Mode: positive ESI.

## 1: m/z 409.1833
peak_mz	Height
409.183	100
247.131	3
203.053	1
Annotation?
Ion formula C19H30NaO8+; adduct and structure open. CE 27.5.
Chance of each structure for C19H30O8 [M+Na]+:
Macarangioside D, CC(C=CC1C(CO)=CC(=O)CC1(C)C)OC1OC(CO)C(O)C(O)C1O, p=7%
CC(=O)C=CC1C2(C)COC1(C)CC(OC1OC(CO)C(O)C(O)C1O)C2, p=7%
CC(=O)C=C(O)C1=C(C)CC(OC2OC(CO)C(O)C(O)C2O)CC1(C)C, p=5%
CC(=O)C=CC12OC(CC1(C)C)CC2(C)OC1OC(CO)C(O)C(O)C1O, p=4%
CC(COC1OC(CO)C(O)C(O)C1O)C(=O)OCCCCC1=CC=CC1, p=3%
none of these, p=74%
Peak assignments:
409.183 C19H30NaO8+ precursor
247.131 C13H20NaO3+
203.053 C6H12NaO6+

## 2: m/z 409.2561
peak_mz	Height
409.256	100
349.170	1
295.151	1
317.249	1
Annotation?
Tentative composition C21H38NaO6+. CE 27.5.

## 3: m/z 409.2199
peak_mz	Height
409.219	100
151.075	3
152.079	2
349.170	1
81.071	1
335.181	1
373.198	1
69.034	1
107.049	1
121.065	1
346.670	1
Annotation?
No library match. Formula: undetermined. Precursor loses 2 H2O to 373.198. Fragments with one fitting formula: 121.065 C8H9O+, 107.049 C7H7O+. CE 27.5.

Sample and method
Study organism: Rostellularia procumbens
Mass spectrometer: Q Exactive
Study: Reference metabolome of Rostellularia procumbens, several tissues, redundant spectra removed
